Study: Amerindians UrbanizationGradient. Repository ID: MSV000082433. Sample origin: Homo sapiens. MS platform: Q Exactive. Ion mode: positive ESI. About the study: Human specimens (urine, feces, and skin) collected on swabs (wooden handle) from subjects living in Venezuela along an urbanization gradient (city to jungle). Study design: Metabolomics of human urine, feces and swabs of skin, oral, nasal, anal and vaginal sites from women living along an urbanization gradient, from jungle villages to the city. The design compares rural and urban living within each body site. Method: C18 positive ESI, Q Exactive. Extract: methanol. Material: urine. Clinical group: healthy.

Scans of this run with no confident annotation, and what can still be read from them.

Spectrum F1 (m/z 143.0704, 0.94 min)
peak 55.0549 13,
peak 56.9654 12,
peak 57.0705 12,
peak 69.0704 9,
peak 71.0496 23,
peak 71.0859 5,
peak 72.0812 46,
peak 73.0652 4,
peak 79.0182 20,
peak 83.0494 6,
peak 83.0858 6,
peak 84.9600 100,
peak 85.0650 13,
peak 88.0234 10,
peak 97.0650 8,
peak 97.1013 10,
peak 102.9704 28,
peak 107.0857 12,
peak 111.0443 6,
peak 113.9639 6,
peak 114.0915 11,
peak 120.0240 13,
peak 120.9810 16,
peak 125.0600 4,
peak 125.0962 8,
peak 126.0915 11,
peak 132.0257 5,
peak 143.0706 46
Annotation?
Tentative composition C7H11O3+. Much of the strong signal is not assigned to this ion.

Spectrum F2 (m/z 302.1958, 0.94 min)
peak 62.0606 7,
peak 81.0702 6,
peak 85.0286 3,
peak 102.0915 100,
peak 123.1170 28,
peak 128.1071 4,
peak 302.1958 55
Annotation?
[M+H]+ of C15H27NO5; best candidate, uncertain: CC1(C)CC(OC(=O)CCC(=O)O)CC(C)(C)N1CCO. Confidence 0.66.
Assigned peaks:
m/z 62.0606 C2H8NO+
m/z 81.0702 C6H9+
m/z 102.0915 C5H12NO+
m/z 123.1170 C9H15+ (C6H13NO5 lost)
m/z 302.1958 C15H28NO5+ precursor
Chance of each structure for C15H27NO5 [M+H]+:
CC1(C)CC(OC(=O)CCC(=O)O)CC(C)(C)N1CCO, p=66%
CC1(C)CC(O)CC(C)(C)N1CCOC(=O)CCC(=O)O, p=5%
CCON1C(C)(C)CC(OC(=O)CCC(=O)O)CC1(C)C, p=4%
CC(O)N1C(C)(C)CC(OC(=O)CCC(=O)O)CC1(C)C, p=3%
other, p=22%

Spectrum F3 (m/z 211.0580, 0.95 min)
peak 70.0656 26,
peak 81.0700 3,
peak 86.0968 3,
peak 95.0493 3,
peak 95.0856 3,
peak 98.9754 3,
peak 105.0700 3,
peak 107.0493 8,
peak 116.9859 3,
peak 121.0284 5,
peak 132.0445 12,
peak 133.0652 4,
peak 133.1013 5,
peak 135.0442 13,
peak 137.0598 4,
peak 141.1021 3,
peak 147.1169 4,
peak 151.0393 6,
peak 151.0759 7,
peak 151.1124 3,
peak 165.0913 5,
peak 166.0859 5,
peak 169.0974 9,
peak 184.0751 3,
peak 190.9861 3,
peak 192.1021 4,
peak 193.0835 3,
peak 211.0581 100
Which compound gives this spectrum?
Fragments with one fitting formula: 95.0493 C6H7O+, 81.0700 C6H9+.

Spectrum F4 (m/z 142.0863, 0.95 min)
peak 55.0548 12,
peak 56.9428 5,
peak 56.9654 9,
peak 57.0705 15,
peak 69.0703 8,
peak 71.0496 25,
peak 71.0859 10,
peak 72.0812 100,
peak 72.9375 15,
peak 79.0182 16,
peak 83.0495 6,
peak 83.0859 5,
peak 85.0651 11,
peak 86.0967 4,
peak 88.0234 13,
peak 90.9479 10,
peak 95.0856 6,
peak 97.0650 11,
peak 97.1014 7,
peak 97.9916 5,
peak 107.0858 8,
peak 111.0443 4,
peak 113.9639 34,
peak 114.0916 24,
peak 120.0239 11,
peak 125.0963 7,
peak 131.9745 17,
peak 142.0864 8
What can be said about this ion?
C7H12NO2+; most likely C7H11NO2 as [M+H]+. No structure assigned. Confidence 0.72.
Assigned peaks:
m/z 55.0548 C4H7+ (C3H5NO2 lost)
m/z 57.0705 C4H9+ (C3H3NO2 lost)
m/z 69.0703 C5H9+ (C2H3NO2 lost)
m/z 71.0496 C4H7O+ (C3H5NO lost)
m/z 71.0859 C5H11+ (C2HNO2 lost)
m/z 72.0812 C4H10N+ (C3H2O2 lost)
m/z 79.0182 C5H3O+ (C2H9NO lost)
m/z 83.0495 C5H7O+ (C2H5NO lost)
m/z 83.0859 C6H11+ (CHNO2 lost)
m/z 85.0651 C5H9O+ (C2H3NO lost)
m/z 86.0967 C5H12N+ (C2O2 lost)
m/z 97.0650 C6H9O+ (CH3NO lost)
m/z 111.0443 C6H7O2+ (CH5N lost)
m/z 114.0916 C6H12NO+ (CO lost)
m/z 142.0864 C7H12NO2+ precursor

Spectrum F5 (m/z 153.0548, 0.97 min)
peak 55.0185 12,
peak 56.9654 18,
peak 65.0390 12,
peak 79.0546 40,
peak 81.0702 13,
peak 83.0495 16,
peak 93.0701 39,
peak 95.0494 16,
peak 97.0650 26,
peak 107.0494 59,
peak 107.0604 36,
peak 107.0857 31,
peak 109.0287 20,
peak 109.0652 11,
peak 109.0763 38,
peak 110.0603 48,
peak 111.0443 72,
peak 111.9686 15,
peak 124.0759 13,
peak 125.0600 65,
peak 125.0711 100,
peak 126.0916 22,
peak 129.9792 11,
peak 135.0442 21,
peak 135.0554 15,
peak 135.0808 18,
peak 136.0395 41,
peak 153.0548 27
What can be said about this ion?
Ion formula C8H9O3+; adduct and structure open. Confidence 1.00.
Assigned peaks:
m/z 55.0185 C3H3O+ (C5H6O2 lost)
m/z 65.0390 C5H5+ (C3H4O3 lost)
m/z 79.0546 C6H7+ (C2H2O3 lost)
m/z 81.0702 C6H9+ (C2O3 lost)
m/z 83.0495 C5H7O+ (C3H2O2 lost)
m/z 95.0494 C6H7O+ (C2H2O2 lost)
m/z 97.0650 C6H9O+ (C2O2 lost)
m/z 107.0494 C7H7O+ (CH2O2 lost)
m/z 109.0287 C6H5O2+ (C2H4O lost)
m/z 111.0443 C6H7O2+ (C2H2O lost)
m/z 125.0600 C7H9O2+ (CO lost)
m/z 135.0442 C8H7O2+ (H2O lost)
m/z 153.0548 C8H9O3+ precursor
Chance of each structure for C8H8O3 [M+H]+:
Tetrahydrophthalic anhydride, O=C1OC(=O)C2CC=CCC12, p=10%
9-methylidene-3,7-dioxatricyclo[4.3.0.02,4]nonan-8-one, C=C1C(=O)OC2CC3OC3C12, p=6%
Ortho-Vanillin, COc1cccc(C=O)c1O, p=5%
other, p=79%

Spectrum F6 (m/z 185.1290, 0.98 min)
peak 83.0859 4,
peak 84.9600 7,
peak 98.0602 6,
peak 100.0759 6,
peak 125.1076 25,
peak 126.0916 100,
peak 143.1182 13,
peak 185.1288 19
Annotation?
C9H17N2O2+; most likely C9H16N2O2 as [M+H]+. No structure assigned. Confidence 0.87.
Assigned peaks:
m/z 98.0602 C5H8NO+ (C4H9NO lost)
m/z 100.0759 C5H10NO+ (C4H7NO lost)
m/z 125.1076 C7H13N2+ (C2H4O2 lost)
m/z 126.0916 C7H12NO+ (C2H5NO lost)
m/z 143.1182 C7H15N2O+ (C2H2O lost)
m/z 185.1288 C9H17N2O2+ precursor
Chance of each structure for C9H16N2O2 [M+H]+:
N-[3-(2-oxopyrrolidin-1-yl)propyl]acetamide, CC(=O)NCCCN1CCCC1=O, p=26%
other, p=74%

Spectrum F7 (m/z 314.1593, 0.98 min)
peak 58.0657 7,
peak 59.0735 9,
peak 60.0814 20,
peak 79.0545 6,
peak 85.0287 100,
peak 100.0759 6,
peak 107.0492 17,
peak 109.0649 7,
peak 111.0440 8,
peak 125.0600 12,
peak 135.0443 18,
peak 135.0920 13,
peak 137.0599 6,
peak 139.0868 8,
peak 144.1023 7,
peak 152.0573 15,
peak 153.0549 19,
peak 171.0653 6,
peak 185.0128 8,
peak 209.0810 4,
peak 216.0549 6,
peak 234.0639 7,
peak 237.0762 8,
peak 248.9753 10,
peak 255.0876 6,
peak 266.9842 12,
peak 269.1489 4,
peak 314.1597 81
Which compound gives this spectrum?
Tentatively the lipid CAR 8:3;O2 (C15H23NO6, [M+H]+). Confidence 0.58.
Assigned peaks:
m/z 58.0657 C3H8N+
m/z 60.0814 C3H10N+
m/z 79.0545 C6H7+
m/z 85.0287 C4H5O2+
m/z 100.0759 C5H10NO+
m/z 107.0492 C7H7O+
m/z 109.0649 C7H9O+
m/z 111.0440 C6H7O2+
m/z 125.0600 C7H9O2+ (C8H15NO4 lost)
m/z 135.0443 C8H7O2+ (C7H17NO4 lost)
m/z 137.0599 C8H9O2+ (C7H15NO4 lost)
m/z 144.1023 C7H14NO2+ (C8H10O4 lost)
m/z 153.0549 C8H9O3+ (C7H15NO3 lost)
m/z 171.0653 C8H11O4+ (C7H13NO2 lost)
m/z 209.0810 C11H13O4+ (C4H11NO2 lost)
m/z 237.0762 C12H13O5+ (C3H11NO lost)
m/z 255.0876 C12H15O6+ (C3H9N lost)
m/z 314.1597 C15H24NO6+ precursor

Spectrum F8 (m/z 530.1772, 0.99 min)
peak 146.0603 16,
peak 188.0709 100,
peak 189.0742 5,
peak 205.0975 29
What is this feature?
Candidate ion formulas, none certain: C25H28N3O10+, score 0.09.

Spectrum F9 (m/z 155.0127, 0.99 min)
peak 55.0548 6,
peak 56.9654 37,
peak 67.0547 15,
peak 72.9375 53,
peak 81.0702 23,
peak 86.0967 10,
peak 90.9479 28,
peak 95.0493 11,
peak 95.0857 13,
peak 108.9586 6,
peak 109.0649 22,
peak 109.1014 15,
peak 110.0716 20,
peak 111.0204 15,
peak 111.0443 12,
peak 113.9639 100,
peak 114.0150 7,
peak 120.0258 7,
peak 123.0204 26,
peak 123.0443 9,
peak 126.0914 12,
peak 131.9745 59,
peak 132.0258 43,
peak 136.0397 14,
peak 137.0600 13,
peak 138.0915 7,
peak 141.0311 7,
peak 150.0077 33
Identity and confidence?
Unknown.

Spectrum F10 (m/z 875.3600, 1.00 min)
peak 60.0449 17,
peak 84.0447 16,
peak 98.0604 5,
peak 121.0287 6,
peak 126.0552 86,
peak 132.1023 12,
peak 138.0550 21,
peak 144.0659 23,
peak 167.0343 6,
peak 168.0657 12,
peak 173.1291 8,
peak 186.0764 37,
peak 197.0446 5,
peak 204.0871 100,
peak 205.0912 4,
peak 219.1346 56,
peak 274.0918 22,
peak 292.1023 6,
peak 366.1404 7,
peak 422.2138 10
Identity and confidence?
Tentative composition C34H59N4O22+. Confidence 0.68.
Assigned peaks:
m/z 60.0449 C2H6NO+
m/z 84.0447 C4H6NO+
m/z 98.0604 C5H8NO+
m/z 121.0287 C7H5O2+
m/z 126.0552 C6H8NO2+
m/z 132.1023 C6H14NO2+
m/z 138.0550 C7H8NO2+
m/z 144.0659 C6H10NO3+
m/z 167.0343 C8H7O4+
m/z 168.0657 C8H10NO3+
m/z 173.1291 C8H17N2O2+
m/z 186.0764 C8H12NO4+
m/z 197.0446 C9H9O5+
m/z 204.0871 C8H14NO5+
m/z 219.1346 C9H19N2O4+
m/z 274.0918 C11H16NO7+
m/z 292.1023 C11H18NO8+
m/z 366.1404 C14H24NO10+

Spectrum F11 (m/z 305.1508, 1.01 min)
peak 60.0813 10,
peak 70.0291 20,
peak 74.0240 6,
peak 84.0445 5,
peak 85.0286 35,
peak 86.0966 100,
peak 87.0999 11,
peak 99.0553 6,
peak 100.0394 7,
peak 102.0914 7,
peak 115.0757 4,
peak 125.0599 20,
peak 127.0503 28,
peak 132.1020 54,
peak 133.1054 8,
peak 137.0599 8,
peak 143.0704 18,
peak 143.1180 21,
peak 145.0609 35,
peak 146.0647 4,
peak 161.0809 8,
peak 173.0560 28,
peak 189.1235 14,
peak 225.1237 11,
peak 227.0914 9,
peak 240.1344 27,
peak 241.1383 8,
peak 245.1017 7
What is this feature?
Fragments with one fitting formula: 173.0560 C6H9N2O4+, 145.0609 C5H9N2O3+, 143.1180 C7H15N2O+, 127.0503 C5H7N2O2+, 125.0599 C7H9O2+, 100.0394 C4H6NO2+, 99.0553 C4H7N2O+, 86.0966 C5H12N+, 85.0286 C4H5O2+, 74.0240 C2H4NO2+, 70.0291 C3H4NO+, 60.0813 C3H10N+. Possible markers: 86.0966 (leucine or isoleucine immonium), 85.0286 (the acylcarnitine marker). Candidate ion formulas, none certain: C16H21N2O4+, score 0.11.

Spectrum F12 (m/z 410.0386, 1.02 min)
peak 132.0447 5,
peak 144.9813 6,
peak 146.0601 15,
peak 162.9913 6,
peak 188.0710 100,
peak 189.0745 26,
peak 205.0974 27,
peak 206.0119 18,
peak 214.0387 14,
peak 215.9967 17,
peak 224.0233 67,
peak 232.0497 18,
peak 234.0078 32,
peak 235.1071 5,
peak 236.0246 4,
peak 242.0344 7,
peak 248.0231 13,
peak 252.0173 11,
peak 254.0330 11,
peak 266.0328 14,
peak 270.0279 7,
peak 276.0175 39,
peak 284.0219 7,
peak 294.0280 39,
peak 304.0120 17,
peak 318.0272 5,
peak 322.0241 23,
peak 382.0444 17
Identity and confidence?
Mass differences fit CO to 382.0444, C6H8O6 to 234.0078.

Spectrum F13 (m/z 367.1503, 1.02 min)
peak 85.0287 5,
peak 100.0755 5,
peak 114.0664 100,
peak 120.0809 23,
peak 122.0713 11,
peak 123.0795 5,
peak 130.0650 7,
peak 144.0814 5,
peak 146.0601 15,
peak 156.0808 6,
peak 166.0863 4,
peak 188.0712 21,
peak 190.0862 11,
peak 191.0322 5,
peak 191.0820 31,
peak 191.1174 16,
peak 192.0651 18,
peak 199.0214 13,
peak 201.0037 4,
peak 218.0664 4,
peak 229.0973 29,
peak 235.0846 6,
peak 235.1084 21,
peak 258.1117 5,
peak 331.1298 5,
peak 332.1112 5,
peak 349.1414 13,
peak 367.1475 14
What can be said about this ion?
C17H23N2O7+; most likely C17H22N2O7 as [M+H]+. No structure assigned. Confidence 0.78.
Assigned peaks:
m/z 85.0287 C4H5O2+
m/z 100.0755 C5H10NO+
m/z 120.0809 C8H10N+
m/z 130.0650 C9H8N+
m/z 144.0814 C10H10N+
m/z 146.0601 C9H8NO+
m/z 156.0808 C11H10N+
m/z 166.0863 C9H12NO2+
m/z 188.0712 C11H10NO2+ (C6H13NO5 lost)
m/z 190.0862 C11H12NO2+ (C6H11NO5 lost)
m/z 191.0820 C10H11N2O2+ (C7H12O5 lost)
m/z 191.1174 C11H15N2O+ (C6H8O6 lost)
m/z 192.0651 C10H10NO3+ (C7H13NO4 lost)
m/z 201.0037 C7H5O7+ (C10H18N2 lost)
m/z 218.0664 C8H12NO6+ (C9H11NO lost)
m/z 229.0973 C13H13N2O2+ (C4H10O5 lost)
m/z 235.1084 C12H15N2O3+ (C5H8O4 lost)
m/z 258.1117 C15H16NO3+ (C2H7NO4 lost)
m/z 331.1298 C17H19N2O5+ (2 H2O lost)
m/z 349.1414 C17H21N2O6+ (H2O lost)
m/z 367.1475 C17H23N2O7+ precursor

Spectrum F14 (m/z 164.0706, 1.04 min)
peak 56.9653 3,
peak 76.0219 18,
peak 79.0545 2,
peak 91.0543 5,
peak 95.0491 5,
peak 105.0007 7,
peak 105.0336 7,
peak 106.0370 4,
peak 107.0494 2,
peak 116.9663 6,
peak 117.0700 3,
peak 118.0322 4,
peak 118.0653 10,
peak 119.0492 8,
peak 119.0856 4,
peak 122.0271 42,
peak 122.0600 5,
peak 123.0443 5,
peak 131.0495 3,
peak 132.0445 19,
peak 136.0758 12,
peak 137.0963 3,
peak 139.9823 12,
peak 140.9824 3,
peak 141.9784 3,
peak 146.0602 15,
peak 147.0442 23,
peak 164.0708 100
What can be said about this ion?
Ion formula C9H10NO2+; adduct and structure open. Confidence 0.98.
Assigned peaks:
m/z 79.0545 C6H7+ (C3H3NO2 lost)
m/z 91.0543 C7H7+ (C2H3NO2 lost)
m/z 95.0491 C6H7O+ (C3H3NO lost)
m/z 105.0336 C7H5O+ (C2H5NO lost)
m/z 107.0494 C7H7O+ (C2H3NO lost)
m/z 118.0653 C8H8N+ (CH2O2 lost)
m/z 119.0492 C8H7O+ (CH3NO lost)
m/z 122.0600 C7H8NO+ (C2H2O lost)
m/z 123.0443 C7H7O2+ (C2H3N lost)
m/z 132.0445 C8H6NO+ (CH4O lost)
m/z 136.0758 C8H10NO+ (CO lost)
m/z 146.0602 C9H8NO+ (H2O lost)
m/z 147.0442 C9H7O2+ (NH3 lost)
m/z 164.0708 C9H10NO2+ precursor

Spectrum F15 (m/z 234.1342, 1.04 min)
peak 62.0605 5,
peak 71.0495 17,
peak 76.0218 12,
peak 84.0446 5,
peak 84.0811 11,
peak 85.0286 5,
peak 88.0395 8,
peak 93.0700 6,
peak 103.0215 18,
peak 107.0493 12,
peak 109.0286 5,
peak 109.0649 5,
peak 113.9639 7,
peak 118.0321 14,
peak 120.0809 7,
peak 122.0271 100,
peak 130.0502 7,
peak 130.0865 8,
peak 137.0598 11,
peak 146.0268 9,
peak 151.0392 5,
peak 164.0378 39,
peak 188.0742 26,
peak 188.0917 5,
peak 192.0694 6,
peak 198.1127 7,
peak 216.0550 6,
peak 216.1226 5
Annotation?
Tentative composition C10H20NO5+. A better scan would help confirm this. Much of the strong signal is not assigned to this ion.

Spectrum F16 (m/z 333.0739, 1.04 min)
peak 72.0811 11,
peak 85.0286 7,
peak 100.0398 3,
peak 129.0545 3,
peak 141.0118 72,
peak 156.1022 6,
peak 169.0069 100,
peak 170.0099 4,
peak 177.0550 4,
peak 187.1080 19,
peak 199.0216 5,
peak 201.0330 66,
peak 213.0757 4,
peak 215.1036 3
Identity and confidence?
[M+H]+ of C12H16N2O7S, probably COC(=O)Cc1cn(C2OC(CO)C(O)C2O)c(=S)[nH]c1=O. Confidence 0.74.
Assigned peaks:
m/z 72.0811 C4H10N+
m/z 85.0286 C4H5O2+
m/z 141.0118 C5H5N2OS+ (C7H12O6 lost)
m/z 156.1022 C8H14NO2+ (C4H3NO5S lost)
m/z 169.0069 C6H5N2O2S+ (C6H12O5 lost)
m/z 187.1080 C8H15N2O3+ (C4H2O4S lost)
m/z 201.0330 C7H9N2O3S+ (piece *n1cc(CC(=O)OC)c(=O)[nH]c1=S)
m/z 213.0757 C10H13O5+ (C2H4N2O2S lost)
Chance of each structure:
COC(=O)Cc1cn(C2OC(CO)C(O)C2O)c(=S)[nH]c1=O as [M+H]+, p=74%
COC(=O)CSc1[nH]c(=O)cc[n+]1C1OC(CO)C(O)C1O as [M+H]+, p=4%
other, p=22%

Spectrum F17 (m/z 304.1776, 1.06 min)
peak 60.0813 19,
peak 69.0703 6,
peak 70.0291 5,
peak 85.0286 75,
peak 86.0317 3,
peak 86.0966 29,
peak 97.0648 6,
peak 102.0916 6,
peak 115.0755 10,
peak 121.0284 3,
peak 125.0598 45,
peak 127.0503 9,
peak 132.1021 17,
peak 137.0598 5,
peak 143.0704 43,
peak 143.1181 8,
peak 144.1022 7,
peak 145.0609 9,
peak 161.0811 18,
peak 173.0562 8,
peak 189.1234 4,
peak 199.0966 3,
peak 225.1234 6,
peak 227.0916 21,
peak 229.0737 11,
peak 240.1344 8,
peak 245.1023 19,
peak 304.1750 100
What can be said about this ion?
Tentatively the lipid CAR 7:1;O2 (C14H25NO6, [M+H]+). Confidence 0.68.
Assigned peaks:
m/z 60.0813 C3H10N+
m/z 69.0703 C5H9+
m/z 70.0291 C3H4NO+
m/z 85.0286 C4H5O2+
m/z 86.0966 C5H12N+
m/z 97.0648 C6H9O+
m/z 102.0916 C5H12NO+
m/z 115.0755 C6H11O2+ (C8H15NO4 lost)
m/z 121.0284 C7H5O2+ (C7H21NO4 lost)
m/z 125.0598 C7H9O2+ (C7H17NO4 lost)
m/z 132.1021 C6H14NO2+ (C8H12O4 lost)
m/z 137.0598 C8H9O2+ (C6H17NO4 lost)
m/z 143.0704 C7H11O3+ (C7H15NO3 lost)
m/z 144.1022 C7H14NO2+ (C7H12O4 lost)
m/z 161.0811 C7H13O4+ (C7H13NO2 lost)
m/z 199.0966 C10H15O4+ (C4H11NO2 lost)
m/z 227.0916 C11H15O5+ (C3H11NO lost)
m/z 245.1023 C11H17O6+ (C3H9N lost)
m/z 304.1750 C14H26NO6+ precursor

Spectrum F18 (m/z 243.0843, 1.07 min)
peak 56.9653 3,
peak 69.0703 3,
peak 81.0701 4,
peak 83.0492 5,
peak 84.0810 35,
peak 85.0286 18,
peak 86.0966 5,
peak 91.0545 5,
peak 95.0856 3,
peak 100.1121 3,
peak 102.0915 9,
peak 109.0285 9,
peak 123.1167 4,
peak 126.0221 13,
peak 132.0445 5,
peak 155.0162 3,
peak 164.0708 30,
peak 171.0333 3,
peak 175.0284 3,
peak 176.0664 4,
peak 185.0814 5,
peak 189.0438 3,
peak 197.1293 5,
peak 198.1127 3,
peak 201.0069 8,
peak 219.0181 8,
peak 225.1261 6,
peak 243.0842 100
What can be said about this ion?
Fragments with one fitting formula: 91.0545 C7H7+, 85.0286 C4H5O2+, 84.0810 C5H10N+, 83.0492 C5H7O+, 81.0701 C6H9+, 69.0703 C5H9+. Possible markers: 84.0810 (lysine or pipecolate immonium).

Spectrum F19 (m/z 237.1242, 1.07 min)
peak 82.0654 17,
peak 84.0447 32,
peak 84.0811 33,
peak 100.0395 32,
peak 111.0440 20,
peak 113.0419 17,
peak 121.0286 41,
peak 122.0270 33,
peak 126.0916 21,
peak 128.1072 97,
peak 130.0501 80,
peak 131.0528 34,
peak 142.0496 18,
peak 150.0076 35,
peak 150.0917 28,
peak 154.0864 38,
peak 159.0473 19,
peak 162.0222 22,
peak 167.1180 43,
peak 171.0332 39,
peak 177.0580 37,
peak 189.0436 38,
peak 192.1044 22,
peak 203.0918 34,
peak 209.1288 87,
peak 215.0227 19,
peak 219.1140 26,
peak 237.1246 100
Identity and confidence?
Ion formula C12H17N2O3+; adduct and structure open. A better scan would help confirm this. Confidence 0.93.
Assigned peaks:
m/z 82.0654 C5H8N+ (C7H9NO3 lost)
m/z 84.0447 C4H6NO+ (C8H11NO2 lost)
m/z 84.0811 C5H10N+ (C7H7NO3 lost)
m/z 100.0395 C4H6NO2+ (C8H11NO lost)
m/z 111.0440 C6H7O2+ (C6H10N2O lost)
m/z 121.0286 C7H5O2+ (C5H12N2O lost)
m/z 126.0916 C7H12NO+ (C5H5NO2 lost)
m/z 128.1072 C7H14NO+ (C5H3NO2 lost)
m/z 130.0501 C5H8NO3+ (C7H9N lost)
m/z 142.0496 C6H8NO3+ (C6H9N lost)
m/z 150.0917 C9H12NO+ (C3H5NO2 lost)
m/z 154.0864 C8H12NO2+ (C4H5NO lost)
m/z 167.1180 C9H15N2O+ (C3H2O2 lost)
m/z 209.1288 C11H17N2O2+ (CO lost)
m/z 219.1140 C12H15N2O2+ (H2O lost)
m/z 237.1246 C12H17N2O3+ precursor
